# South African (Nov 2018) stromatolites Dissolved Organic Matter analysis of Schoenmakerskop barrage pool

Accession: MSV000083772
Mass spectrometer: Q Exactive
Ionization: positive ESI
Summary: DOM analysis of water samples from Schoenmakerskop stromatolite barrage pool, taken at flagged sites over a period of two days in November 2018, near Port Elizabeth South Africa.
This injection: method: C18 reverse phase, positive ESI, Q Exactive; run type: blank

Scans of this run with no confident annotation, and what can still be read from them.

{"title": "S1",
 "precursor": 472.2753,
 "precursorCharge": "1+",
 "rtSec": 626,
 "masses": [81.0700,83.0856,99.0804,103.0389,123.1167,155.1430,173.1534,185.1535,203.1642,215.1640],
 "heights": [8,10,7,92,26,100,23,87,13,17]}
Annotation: Ion C20H42NO11+, likely [M+NH4]+ of C20H38O11; structure open.
Fragment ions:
- 215.1640 = C12H23O3+
- 203.1642 = C11H23O3+
- 185.1535 = C11H21O2+
- 173.1534 = C10H21O2+
- 155.1430 = C10H19O+
- 123.1167 = C9H15+
- 103.0389 = C4H7O3+
- 99.0804 = C6H11O+
- 83.0856 = C6H11+
- 81.0700 = C6H9+

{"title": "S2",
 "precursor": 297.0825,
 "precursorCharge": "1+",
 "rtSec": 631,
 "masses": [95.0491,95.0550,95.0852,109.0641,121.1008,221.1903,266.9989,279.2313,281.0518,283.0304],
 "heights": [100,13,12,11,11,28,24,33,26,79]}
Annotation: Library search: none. Formula: undetermined. Fragments with one fitting formula: 95.0852 C7H11+, 95.0491 C6H7O+.

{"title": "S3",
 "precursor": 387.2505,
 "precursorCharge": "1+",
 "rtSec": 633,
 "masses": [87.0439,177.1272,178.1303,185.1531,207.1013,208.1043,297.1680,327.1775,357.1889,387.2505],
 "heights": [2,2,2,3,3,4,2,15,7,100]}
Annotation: Best ion formula, uncertain: C19H40KO5+. This ion alone may not settle the call.

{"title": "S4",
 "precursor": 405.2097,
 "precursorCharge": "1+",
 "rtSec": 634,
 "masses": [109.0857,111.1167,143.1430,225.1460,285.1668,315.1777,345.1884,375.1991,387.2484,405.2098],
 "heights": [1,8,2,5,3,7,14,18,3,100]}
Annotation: Best ion formula, uncertain: C17H34NaO9+.
Fragment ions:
- 405.2098 = precursor
- 375.1991 = C16H32NaO8+ (loss of CH2O)
- 345.1884 = C15H30NaO7+ (loss of C2H4O2)
- 315.1777 = C14H28NaO6+ (loss of C3H6O3)
- 285.1668 = C13H26NaO5+ (loss of C4H8O4)
- 225.1460 = C11H22NaO3+ (loss of C6H12O6)
- 143.1430 = C9H19O+
- 111.1167 = C8H15+

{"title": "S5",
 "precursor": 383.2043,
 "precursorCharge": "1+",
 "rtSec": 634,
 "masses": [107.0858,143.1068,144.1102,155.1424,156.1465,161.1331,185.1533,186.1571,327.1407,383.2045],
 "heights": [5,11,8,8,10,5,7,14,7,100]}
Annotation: Ion formula C18H32NaO7+; adduct and structure open. This ion alone may not settle the call.
Fragment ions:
- 383.2045 = precursor
- 327.1407 = C14H24NaO7+ (loss of C4H8)
- 185.1533 = C11H21O2+ (loss of C7H11NaO5)
- 161.1331 = C12H17+
- 155.1424 = C10H19O+
- 143.1068 = C8H15O2+
- 107.0858 = C8H11+

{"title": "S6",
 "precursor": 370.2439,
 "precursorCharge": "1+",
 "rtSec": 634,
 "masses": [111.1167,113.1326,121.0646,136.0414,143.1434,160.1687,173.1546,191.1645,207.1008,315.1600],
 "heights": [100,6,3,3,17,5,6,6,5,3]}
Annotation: Best ion formula, uncertain: C16H36NO8+.
Fragment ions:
- 191.1645 = C10H23O3+ (loss of C6H13NO5)
- 160.1687 = C9H22NO+
- 143.1434 = C9H19O+
- 113.1326 = C8H17+
- 111.1167 = C8H15+

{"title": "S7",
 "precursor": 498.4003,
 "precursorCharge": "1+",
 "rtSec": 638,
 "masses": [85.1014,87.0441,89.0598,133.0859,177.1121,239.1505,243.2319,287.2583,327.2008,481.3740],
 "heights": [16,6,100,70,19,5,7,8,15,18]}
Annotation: Tentatively CCCCCCCCCCCOCCOCCOCCOCCOCCOCCOCCO or a related isomer (C25H52O8, [M+NH4]+).
Structure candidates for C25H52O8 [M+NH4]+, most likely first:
- CCCCCCCCCCCOCCOCCOCCOCCOCCOCCOCCO, p=0.55
- none of these, p=0.45
Fragment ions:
- 481.3740 = C25H53O8+ (loss of NH3)
- 327.2008 = C14H31O8+ (loss of C11H25N)
- 243.2319 = C15H31O2+
- 177.1121 = C8H17O4+
- 133.0859 = C6H13O3+
- 89.0598 = C4H9O2+
- 87.0441 = C4H7O2+
- 85.1014 = C6H13+

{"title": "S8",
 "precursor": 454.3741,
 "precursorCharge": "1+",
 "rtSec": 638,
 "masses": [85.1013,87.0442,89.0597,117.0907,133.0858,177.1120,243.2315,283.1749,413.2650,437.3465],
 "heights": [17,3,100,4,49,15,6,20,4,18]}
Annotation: Tentatively CCCCCCCCCCCOCCOCCOCCOCCOCCOCCO or a related isomer (C23H48O7, [M+NH4]+).
Structure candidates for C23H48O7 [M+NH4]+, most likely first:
- CCCCCCCCCCCOCCOCCOCCOCCOCCOCCO, p=0.66
- none of these, p=0.34
Fragment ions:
- 437.3465 = C23H49O7+ (loss of NH3)
- 283.1749 = C12H27O7+ (loss of C11H25N)
- 243.2315 = C15H31O2+
- 177.1120 = C8H17O4+
- 133.0858 = C6H13O3+
- 89.0597 = C4H9O2+
- 85.1013 = C6H13+

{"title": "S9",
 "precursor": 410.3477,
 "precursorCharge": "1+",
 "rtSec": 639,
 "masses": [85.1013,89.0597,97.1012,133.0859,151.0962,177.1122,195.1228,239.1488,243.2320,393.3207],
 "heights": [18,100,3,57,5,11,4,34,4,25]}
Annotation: Tentatively 2-[2-[2-[2-(2-undecoxyethoxy)ethoxy]ethoxy]ethoxy]ethanol, CCCCCCCCCCCOCCOCCOCCOCCOCCO or a related isomer (C21H44O6, [M+NH4]+).
Structure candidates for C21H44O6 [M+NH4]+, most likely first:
- 2-[2-[2-[2-(2-undecoxyethoxy)ethoxy]ethoxy]ethoxy]ethanol, CCCCCCCCCCCOCCOCCOCCOCCOCCO, p=0.66
- CC(C)CCCCCCCCOCCOCCOCCOCCOCCO, p=0.05
- none of these, p=0.29
Fragment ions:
- 393.3207 = C21H45O6+ (loss of NH3)
- 239.1488 = C10H23O6+ (loss of C11H25N)
- 195.1228 = C8H19O5+
- 151.0962 = C6H15O4+
- 85.1013 = C6H13+

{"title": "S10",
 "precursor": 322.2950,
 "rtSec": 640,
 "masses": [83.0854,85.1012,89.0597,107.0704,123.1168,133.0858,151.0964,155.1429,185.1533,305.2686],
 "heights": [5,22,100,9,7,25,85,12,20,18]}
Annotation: Tentatively 2-[2-(2-undecoxyethoxy)ethoxy]ethanol, CCCCCCCCCCCOCCOCCOCCO or a related isomer (C17H36O4, [M+NH4]+).
Structure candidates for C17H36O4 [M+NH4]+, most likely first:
- 2-[2-(2-undecoxyethoxy)ethoxy]ethanol, CCCCCCCCCCCOCCOCCOCCO, p=0.68
- 2-[2-[2-(9-methyldecoxy)ethoxy]ethoxy]ethanol, CC(C)CCCCCCCCOCCOCCOCCO, p=0.07
- none of these, p=0.25
Fragment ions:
- 305.2686 = C17H37O4+ (loss of NH3)
- 155.1429 = C10H19O+ (loss of C7H21NO3)
- 151.0964 = C6H15O4+ (loss of C11H25N)
- 123.1168 = C9H15+ (loss of C8H25NO4)
- 107.0704 = C4H11O3+
- 85.1012 = C6H13+
- 83.0854 = C6H11+

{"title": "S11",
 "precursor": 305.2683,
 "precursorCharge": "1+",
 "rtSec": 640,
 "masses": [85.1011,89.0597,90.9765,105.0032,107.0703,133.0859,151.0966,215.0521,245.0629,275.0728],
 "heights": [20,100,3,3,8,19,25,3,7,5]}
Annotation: Tentatively 2-[2-(2-undecoxyethoxy)ethoxy]ethanol, CCCCCCCCCCCOCCOCCOCCO or a related isomer (C17H36O4, [M+H]+).
Structure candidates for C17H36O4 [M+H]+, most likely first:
- 2-[2-(2-undecoxyethoxy)ethoxy]ethanol, CCCCCCCCCCCOCCOCCOCCO, p=0.70
- 2-[2-[2-(8-methyldecoxy)ethoxy]ethoxy]ethanol, CCC(C)CCCCCCCOCCOCCOCCO, p=0.03
- none of these, p=0.27
Fragment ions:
- 151.0966 = C6H15O4+ (loss of C11H22)
- 107.0703 = C4H11O3+ (loss of C13H26O)
- 85.1011 = C6H13+

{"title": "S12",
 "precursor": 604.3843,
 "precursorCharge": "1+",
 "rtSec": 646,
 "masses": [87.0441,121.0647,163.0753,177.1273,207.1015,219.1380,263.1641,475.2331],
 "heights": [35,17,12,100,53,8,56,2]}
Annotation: Likely Cc1cc(CCC(=O)OCCOCCOCCOC(=O)CCc2cc(C)c(O)c(C(C)(C)C)c2)cc(C(C)(C)C)c1O (C34H50O8, [M+NH4]+).
Structure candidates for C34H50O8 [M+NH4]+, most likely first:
- Cc1cc(CCC(=O)OCCOCCOCCOC(=O)CCc2cc(C)c(O)c(C(C)(C)C)c2)cc(C(C)(C)C)c1O, p=0.85
- none of these, p=0.15
Fragment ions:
- 263.1641 = C16H23O3+
- 219.1380 = C14H19O2+
- 207.1015 = C12H15O3+
- 177.1273 = C12H17O+
- 163.0753 = C10H11O2+
- 121.0647 = C8H9O+
- 87.0441 = C4H7O2+

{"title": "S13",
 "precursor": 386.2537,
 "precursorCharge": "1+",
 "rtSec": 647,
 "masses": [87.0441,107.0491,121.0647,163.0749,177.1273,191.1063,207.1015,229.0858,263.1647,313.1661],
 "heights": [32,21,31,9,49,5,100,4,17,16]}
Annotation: Likely Cc1cc(CCC(=O)OCCOCCOCCO)cc(C(C)(C)C)c1O (C20H32O6, [M+NH4]+).
Structure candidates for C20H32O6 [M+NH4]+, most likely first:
- Cc1cc(CCC(=O)OCCOCCOCCO)cc(C(C)(C)C)c1O, p=0.79
- none of these, p=0.21
Fragment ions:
- 313.1661 = C16H25O6+ (loss of C4H11N)
- 207.1015 = C12H15O3+ (loss of C8H21NO3)
- 191.1063 = C12H15O2+ (loss of C8H21NO4)
- 177.1273 = C12H17O+
- 163.0749 = C10H11O2+
- 121.0647 = C8H9O+
- 107.0491 = C7H7O+ hydroxybenzyl
- 87.0441 = C4H7O2+

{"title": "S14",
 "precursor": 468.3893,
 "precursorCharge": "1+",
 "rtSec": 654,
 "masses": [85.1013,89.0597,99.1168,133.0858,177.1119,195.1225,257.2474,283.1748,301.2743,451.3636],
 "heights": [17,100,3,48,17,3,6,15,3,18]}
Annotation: Ion C24H54NO7+, likely [M+NH4]+ of C24H50O7; structure open.
Structure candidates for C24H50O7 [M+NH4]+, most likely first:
- Hexaethylene glycol monododecyl ether, CCCCCCCCCCCCOCCOCCOCCOCCOCCOCCO, p=0.23
- CCCCCCCCCCC(C)OCCOCCOCCOCCOCCOCCO (in silico), p=0.05
- none of these, p=0.72
Fragment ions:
- 451.3636 = C24H51O7+ (loss of NH3)
- 283.1748 = C12H27O7+ (loss of C12H27N)
- 257.2474 = C16H33O2+
- 85.1013 = C6H13+

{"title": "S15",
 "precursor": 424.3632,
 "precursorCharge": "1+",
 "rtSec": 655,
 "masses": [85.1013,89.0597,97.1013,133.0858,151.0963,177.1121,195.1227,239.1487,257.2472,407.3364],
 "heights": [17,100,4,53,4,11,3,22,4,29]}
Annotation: Tentatively Laureth-5, CCCCCCCCCCCCOCCOCCOCCOCCOCCO or a related isomer (C22H46O6, [M+NH4]+). Likely class: Organooxygen compounds.
Structure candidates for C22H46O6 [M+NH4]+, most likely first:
- Laureth-5, CCCCCCCCCCCCOCCOCCOCCOCCOCCO, p=0.54
- none of these, p=0.46
Fragment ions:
- 407.3364 = C22H47O6+ (loss of NH3)
- 239.1487 = C10H23O6+ (loss of C12H27N)
- 151.0963 = C6H15O4+
- 85.1013 = C6H13+

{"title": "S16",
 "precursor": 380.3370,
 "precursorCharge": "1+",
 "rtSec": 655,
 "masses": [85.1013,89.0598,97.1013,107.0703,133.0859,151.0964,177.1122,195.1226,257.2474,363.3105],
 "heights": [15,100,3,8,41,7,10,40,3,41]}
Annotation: [M+NH4]+ of C20H42O5; probably 3,6,9,12-Tetraoxatetracosan-1-ol, CCCCCCCCCCCCOCCOCCOCCOCCO or a near isomer.
Structure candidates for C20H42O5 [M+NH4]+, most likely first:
- 3,6,9,12-Tetraoxatetracosan-1-ol, CCCCCCCCCCCCOCCOCCOCCOCCO, p=0.83
- 2-[2-[2-[2-(3-methylundecoxy)ethoxy]ethoxy]ethoxy]ethanol, CCCCCCCCC(C)CCOCCOCCOCCOCCO, p=0.06
- none of these, p=0.11
Fragment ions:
- 363.3105 = C20H43O5+ (loss of NH3)
- 195.1226 = C8H19O5+ (loss of C12H27N)
- 151.0964 = C6H15O4+
- 107.0703 = C4H11O3+
- 85.1013 = C6H13+

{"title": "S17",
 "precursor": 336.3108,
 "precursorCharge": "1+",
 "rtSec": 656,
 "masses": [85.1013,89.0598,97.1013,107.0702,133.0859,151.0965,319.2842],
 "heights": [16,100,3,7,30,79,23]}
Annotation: [M+NH4]+ of C18H38O4; probably Triethylene Glycol Monododecyl Ether, CCCCCCCCCCCCOCCOCCOCCO or a near isomer.
Structure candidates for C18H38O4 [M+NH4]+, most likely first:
- Triethylene Glycol Monododecyl Ether, CCCCCCCCCCCCOCCOCCOCCO, p=0.72
- 2-[2-[2-(10-methylundecoxy)ethoxy]ethoxy]ethanol, CC(C)CCCCCCCCCOCCOCCOCCO, p=0.06
- 2-[2-[2-(3-methylundecoxy)ethoxy]ethoxy]ethanol, CCCCCCCCC(C)CCOCCOCCOCCO, p=0.05
- 2-[2-[2-(9-methylundecoxy)ethoxy]ethoxy]ethanol, CCC(C)CCCCCCCCOCCOCCOCCO, p=0.04
- 2-[2-[2-(5-methylundecoxy)ethoxy]ethoxy]ethanol, CCCCCCC(C)CCCCOCCOCCOCCO, p=0.03
- none of these, p=0.10
Fragment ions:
- 319.2842 = C18H39O4+ (loss of NH3)
- 151.0965 = C6H15O4+ (loss of C12H27N)
- 107.0702 = C4H11O3+
- 85.1013 = C6H13+

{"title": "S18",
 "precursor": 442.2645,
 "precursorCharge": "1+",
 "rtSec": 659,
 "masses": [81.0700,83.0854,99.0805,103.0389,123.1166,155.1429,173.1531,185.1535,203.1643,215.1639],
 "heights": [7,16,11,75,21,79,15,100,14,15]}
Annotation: Ion C19H40NO10+, likely [M+NH4]+ of C19H36O10; structure open.
Fragment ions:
- 215.1639 = C12H23O3+
- 203.1643 = C11H23O3+
- 185.1535 = C11H21O2+
- 173.1531 = C10H21O2+
- 155.1429 = C10H19O+
- 123.1166 = C9H15+
- 103.0389 = C4H7O3+
- 99.0805 = C6H11O+
- 83.0854 = C6H11+
- 81.0700 = C6H9+

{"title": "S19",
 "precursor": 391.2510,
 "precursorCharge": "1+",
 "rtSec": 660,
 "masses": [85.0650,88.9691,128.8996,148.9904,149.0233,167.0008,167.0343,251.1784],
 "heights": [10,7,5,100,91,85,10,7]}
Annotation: Ion C20H39O5S+, likely [M+H]+ of C20H38O5S; structure open. A better scan would help confirm this.
Structure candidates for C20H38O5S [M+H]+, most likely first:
- CCCCC(CC)COC(=O)CS(=O)CC(=O)OCC(CC)CCCC (in silico), p=0.10
- bis(2-ethylhexyl) 2-hydroxysulfanylbutanedioate, CCCCC(CC)COC(=O)CC(SO)C(=O)OCC(CC)CCCC, p=0.03
- none of these, p=0.87
Fragment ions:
- 167.0008 = C4H7O5S+
- 148.9904 = C4H5O4S+
- 88.9691 = C2HO2S+
- 85.0650 = C5H9O+

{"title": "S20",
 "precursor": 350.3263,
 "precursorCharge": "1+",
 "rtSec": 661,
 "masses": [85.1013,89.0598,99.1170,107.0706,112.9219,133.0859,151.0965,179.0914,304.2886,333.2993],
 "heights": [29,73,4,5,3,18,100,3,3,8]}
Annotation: Tentatively 2-[2-(2-tridecoxyethoxy)ethoxy]ethanol, CCCCCCCCCCCCCOCCOCCOCCO or a related isomer (C19H40O4, [M+NH4]+).
Structure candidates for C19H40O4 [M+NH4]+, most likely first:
- 2-[2-(2-tridecoxyethoxy)ethoxy]ethanol, CCCCCCCCCCCCCOCCOCCOCCO, p=0.57
- none of these, p=0.43
Fragment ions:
- 333.2993 = C19H41O4+ (loss of NH3)
- 151.0965 = C6H15O4+ (loss of C13H29N)
- 107.0706 = C4H11O3+
- 99.1170 = C7H15+
- 85.1013 = C6H13+

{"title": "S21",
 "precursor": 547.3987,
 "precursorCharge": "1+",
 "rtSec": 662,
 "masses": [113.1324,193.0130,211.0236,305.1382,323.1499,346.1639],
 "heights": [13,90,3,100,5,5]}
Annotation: Ion C33H55O6+, likely [M+H]+ of C33H54O6; structure open.
Structure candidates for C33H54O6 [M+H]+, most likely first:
- Tris(2-ethylhexyl)trimellitate, CCCCC(CC)COC(=O)c1ccc(C(=O)OCC(CC)CCCC)c(C(=O)OCC(CC)CCCC)c1, p=0.30
- trioctyl benzene-1,2,4-tricarboxylate, CCCCCCCCOC(=O)c1ccc(C(=O)OCCCCCCCC)c(C(=O)OCCCCCCCC)c1, p=0.15
- tris(6-methylheptyl) benzene-1,2,4-tricarboxylate, CC(C)CCCCCOC(=O)c1ccc(C(=O)OCCCCCC(C)C)c(C(=O)OCCCCCC(C)C)c1, p=0.14
- none of these, p=0.41
Fragment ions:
- 323.1499 = C17H23O6+
- 305.1382 = C17H21O5+
- 193.0130 = C9H5O5+
- 113.1324 = C8H17+

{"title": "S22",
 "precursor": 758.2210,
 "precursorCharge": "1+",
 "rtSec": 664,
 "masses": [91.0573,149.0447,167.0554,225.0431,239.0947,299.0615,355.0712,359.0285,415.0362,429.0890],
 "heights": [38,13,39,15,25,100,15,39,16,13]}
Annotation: Likely siloxane background ion.

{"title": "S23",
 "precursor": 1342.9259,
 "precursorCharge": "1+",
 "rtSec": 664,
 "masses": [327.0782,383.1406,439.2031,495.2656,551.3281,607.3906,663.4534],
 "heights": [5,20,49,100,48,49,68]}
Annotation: [2M+NH4]+ of C42H63O4P; best candidate, uncertain: Tris(2,4-di-tert-butylphenyl)phosphate, CC(C)(C)c1ccc(OP(=O)(Oc2ccc(C(C)(C)C)cc2C(C)(C)C)Oc2ccc(C(C)(C)C)cc2C(C)(C)C)c(C(C)(C)C)c1. This ion alone may not settle the call.
Fragment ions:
- 383.1406 = C22H24O4P+
- 327.0782 = C18H16O4P+

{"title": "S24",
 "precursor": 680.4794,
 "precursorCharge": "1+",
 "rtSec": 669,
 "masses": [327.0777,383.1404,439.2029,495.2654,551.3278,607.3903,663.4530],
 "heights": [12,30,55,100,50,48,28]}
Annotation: Likely Tris(2,4-di-tert-butylphenyl)phosphate, CC(C)(C)c1ccc(OP(=O)(Oc2ccc(C(C)(C)C)cc2C(C)(C)C)Oc2ccc(C(C)(C)C)cc2C(C)(C)C)c(C(C)(C)C)c1 (C42H63O4P, [M+NH4]+). Likely class: Organic phosphoric acids and derivatives.
Structure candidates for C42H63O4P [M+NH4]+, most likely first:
- Tris(2,4-di-tert-butylphenyl)phosphate, CC(C)(C)c1ccc(OP(=O)(Oc2ccc(C(C)(C)C)cc2C(C)(C)C)Oc2ccc(C(C)(C)C)cc2C(C)(C)C)c(C(C)(C)C)c1, p=0.84
- none of these, p=0.16
Fragment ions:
- 663.4530 = C42H64O4P+ (loss of NH3)
- 607.3903 = C38H56O4P+ (loss of C4H11N)
- 551.3278 = C34H48O4P+ (loss of C8H19N)
- 495.2654 = C30H40O4P+ (loss of C12H27N)
- 439.2029 = C26H32O4P+
- 383.1404 = C22H24O4P+
- 327.0777 = C18H16O4P+

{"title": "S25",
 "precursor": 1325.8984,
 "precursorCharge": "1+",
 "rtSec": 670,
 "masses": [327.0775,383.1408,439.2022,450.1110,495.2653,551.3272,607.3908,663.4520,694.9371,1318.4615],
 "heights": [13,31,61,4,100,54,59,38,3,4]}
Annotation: [2M+H]+ of C42H63O4P; best candidate, uncertain: Tris(2,4-di-tert-butylphenyl)phosphate, CC(C)(C)c1ccc(OP(=O)(Oc2ccc(C(C)(C)C)cc2C(C)(C)C)Oc2ccc(C(C)(C)C)cc2C(C)(C)C)c(C(C)(C)C)c1. This ion alone may not settle the call.
Fragment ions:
- 383.1408 = C22H24O4P+
- 327.0775 = C18H16O4P+

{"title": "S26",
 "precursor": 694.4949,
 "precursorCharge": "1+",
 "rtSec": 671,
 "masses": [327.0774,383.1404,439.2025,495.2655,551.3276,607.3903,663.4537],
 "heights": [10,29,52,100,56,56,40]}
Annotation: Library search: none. Ranked ion formulas (unconfirmed): C43H69NO4P+ 0.09. Mass differences fit CH5N to 663.4537.

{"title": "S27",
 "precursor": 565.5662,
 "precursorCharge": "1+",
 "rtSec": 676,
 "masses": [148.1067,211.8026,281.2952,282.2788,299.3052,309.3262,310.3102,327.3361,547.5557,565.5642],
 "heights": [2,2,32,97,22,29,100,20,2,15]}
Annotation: [M+H]+ of C36H72N2O2; probably N-[2-(hexadecanoylamino)ethyl]octadecanamide, CCCCCCCCCCCCCCCCCC(=O)NCCNC(=O)CCCCCCCCCCCCCCC or a near isomer.
Structure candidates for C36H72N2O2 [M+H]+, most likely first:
- N-[2-(hexadecanoylamino)ethyl]octadecanamide, CCCCCCCCCCCCCCCCCC(=O)NCCNC(=O)CCCCCCCCCCCCCCC, p=0.73
- none of these, p=0.27
Fragment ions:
- 565.5642 = precursor
- 327.3361 = C20H43N2O+
- 310.3102 = C20H40NO+
- 309.3262 = C20H41N2+
- 299.3052 = C18H39N2O+
- 282.2788 = C18H36NO+
- 281.2952 = C18H37N2+

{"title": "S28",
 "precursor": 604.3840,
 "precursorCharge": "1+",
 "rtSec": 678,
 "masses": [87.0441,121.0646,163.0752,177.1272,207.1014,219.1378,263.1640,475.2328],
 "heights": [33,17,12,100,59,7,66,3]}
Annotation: Likely Cc1cc(CCC(=O)OCCOCCOCCOC(=O)CCc2cc(C)c(O)c(C(C)(C)C)c2)cc(C(C)(C)C)c1O (C34H50O8, [M+NH4]+).
Structure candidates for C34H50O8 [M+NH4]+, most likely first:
- Cc1cc(CCC(=O)OCCOCCOCCOC(=O)CCc2cc(C)c(O)c(C(C)(C)C)c2)cc(C(C)(C)C)c1O, p=0.85
- none of these, p=0.15
Fragment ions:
- 263.1640 = C16H23O3+
- 219.1378 = C14H19O2+
- 207.1014 = C12H15O3+
- 177.1272 = C12H17O+
- 163.0752 = C10H11O2+
- 121.0646 = C8H9O+
- 87.0441 = C4H7O2+

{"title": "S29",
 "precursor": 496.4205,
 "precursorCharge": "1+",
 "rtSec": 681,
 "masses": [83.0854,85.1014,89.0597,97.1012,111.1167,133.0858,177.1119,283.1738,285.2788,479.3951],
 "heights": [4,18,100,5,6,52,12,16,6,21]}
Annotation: Tentatively 3,6,9,12,15,18-Hexaoxadotriacontan-1-ol, CCCCCCCCCCCCCCOCCOCCOCCOCCOCCOCCO or a related isomer (C26H54O7, [M+NH4]+).
Structure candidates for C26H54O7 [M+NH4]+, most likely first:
- 3,6,9,12,15,18-Hexaoxadotriacontan-1-ol, CCCCCCCCCCCCCCOCCOCCOCCOCCOCCOCCO, p=0.59
- none of these, p=0.41
Fragment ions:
- 479.3951 = C26H55O7+ (loss of NH3)
- 283.1738 = C12H27O7+
- 111.1167 = C8H15+
- 97.1012 = C7H13+
- 85.1014 = C6H13+
- 83.0854 = C6H11+

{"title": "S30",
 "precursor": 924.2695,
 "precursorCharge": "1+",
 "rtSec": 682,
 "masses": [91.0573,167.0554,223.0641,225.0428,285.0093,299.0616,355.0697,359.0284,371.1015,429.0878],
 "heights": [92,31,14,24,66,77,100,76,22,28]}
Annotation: Likely siloxane background ion.

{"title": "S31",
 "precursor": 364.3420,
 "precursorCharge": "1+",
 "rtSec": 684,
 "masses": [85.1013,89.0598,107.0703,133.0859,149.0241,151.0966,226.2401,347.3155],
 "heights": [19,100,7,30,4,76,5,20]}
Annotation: Tentatively 2-[2-(2-tetradecoxyethoxy)ethoxy]ethanol, CCCCCCCCCCCCCCOCCOCCOCCO or a related isomer (C20H42O4, [M+NH4]+). Likely class: Organooxygen compounds.
Structure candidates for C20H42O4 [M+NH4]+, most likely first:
- 2-[2-(2-tetradecoxyethoxy)ethoxy]ethanol, CCCCCCCCCCCCCCOCCOCCOCCO, p=0.61
- none of these, p=0.39
Fragment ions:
- 347.3155 = C20H43O4+ (loss of NH3)
- 151.0966 = C6H15O4+
- 107.0703 = C4H11O3+
- 85.1013 = C6H13+

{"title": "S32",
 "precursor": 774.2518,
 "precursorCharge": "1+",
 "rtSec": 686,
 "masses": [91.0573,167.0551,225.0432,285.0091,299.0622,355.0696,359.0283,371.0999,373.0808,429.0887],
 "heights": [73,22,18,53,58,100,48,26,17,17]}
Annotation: Likely siloxane background ion.

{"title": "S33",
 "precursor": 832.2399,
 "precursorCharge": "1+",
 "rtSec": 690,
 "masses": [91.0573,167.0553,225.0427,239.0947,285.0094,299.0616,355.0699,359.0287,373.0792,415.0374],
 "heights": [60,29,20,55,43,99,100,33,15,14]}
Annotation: Likely siloxane background ion.

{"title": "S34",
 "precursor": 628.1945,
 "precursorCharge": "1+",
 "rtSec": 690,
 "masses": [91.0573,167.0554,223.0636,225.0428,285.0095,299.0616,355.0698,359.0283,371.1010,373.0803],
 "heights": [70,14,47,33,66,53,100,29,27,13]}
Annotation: Likely siloxane background ion.
